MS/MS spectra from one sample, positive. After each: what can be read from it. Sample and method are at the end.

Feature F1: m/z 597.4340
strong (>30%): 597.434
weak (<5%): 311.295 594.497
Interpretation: Best ion formula, uncertain: C32H62NaO8+. This ion alone may not settle the call. Estimated probability 0.82. Observed at 8.7 min.
Peaks: m/z 311.295 C20H39O2+; m/z 597.434 C32H62NaO8+ (precursor)

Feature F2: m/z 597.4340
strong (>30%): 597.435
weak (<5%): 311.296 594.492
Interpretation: Best ion formula, uncertain: C32H62NaO8+. This ion alone may not settle the call. Observed at 8.7 min.

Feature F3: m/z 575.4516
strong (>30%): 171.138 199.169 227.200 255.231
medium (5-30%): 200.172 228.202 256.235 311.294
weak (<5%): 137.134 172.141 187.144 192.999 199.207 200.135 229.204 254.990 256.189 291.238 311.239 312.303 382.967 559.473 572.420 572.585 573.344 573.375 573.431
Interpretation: Likely CCCCCCCCCCCC(=O)OCCOCCOCCOCCOCCOC(=O)CCCCCCCCC or a close isomer (C32H62O8, [M+H]+). Likely class: Glycerolipids. Estimated probability 0.71. Observed at 8.7 min.
Structure candidates for C32H62O8 [M+H]+, most likely first: CCCCCCCCCCCC(=O)OCCOCCOCCOCCOCCOC(=O)CCCCCCCCC: 71%; other: 29%
Peaks: m/z 171.138 C10H19O2+; m/z 199.169 C12H23O2+; m/z 227.200 C14H27O2+; m/z 255.231 C16H31O2+; m/z 311.294 C20H39O2+

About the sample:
Organism: Homo sapiens
MS platform: maXis
Study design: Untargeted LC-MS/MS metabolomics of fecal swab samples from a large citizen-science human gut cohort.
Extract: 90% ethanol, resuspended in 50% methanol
Material: feces
Clinical group: unhealthy (not otherwise specified)
Study: AmericanGut3K dataset
MassIVE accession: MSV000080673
